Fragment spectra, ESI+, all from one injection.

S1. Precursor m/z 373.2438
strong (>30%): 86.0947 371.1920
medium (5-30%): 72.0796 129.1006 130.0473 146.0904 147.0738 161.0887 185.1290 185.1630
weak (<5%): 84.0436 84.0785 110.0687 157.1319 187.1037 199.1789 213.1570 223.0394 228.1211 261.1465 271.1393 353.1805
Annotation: Tentative composition C17H33N4O5+. RT 1.3 min.

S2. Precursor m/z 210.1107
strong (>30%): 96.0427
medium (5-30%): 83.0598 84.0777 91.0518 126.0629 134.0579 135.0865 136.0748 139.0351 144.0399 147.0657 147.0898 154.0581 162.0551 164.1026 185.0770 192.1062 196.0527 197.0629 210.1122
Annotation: Tentative composition C11H16NO3+. A better scan would help confirm this. RT 1.3 min.

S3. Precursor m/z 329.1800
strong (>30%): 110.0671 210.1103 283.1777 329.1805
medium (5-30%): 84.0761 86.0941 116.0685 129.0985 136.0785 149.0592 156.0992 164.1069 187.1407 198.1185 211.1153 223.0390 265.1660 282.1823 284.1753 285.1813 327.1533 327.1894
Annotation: Fragments with one fitting formula: 116.0685 C5H10NO2+, 86.0941 C5H12N+. Commonly read as 86.0941 (leucine or isoleucine immonium), though other structures fit. Formula: undetermined. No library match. RT 1.3 min.

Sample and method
Organism or sample type: Homo sapiens
Instrument: maXis
Preparation in this study: Fecal reference materials analysed by LC-QTOF (maXis) in positive polarity; blanks and pooled QC mix injected between sample batches.
Study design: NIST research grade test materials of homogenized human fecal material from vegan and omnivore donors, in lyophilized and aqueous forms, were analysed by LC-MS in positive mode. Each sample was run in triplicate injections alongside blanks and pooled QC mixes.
Sample: material: homogenized human fecal material; method: positive polarity, maXis Q-TOF
Data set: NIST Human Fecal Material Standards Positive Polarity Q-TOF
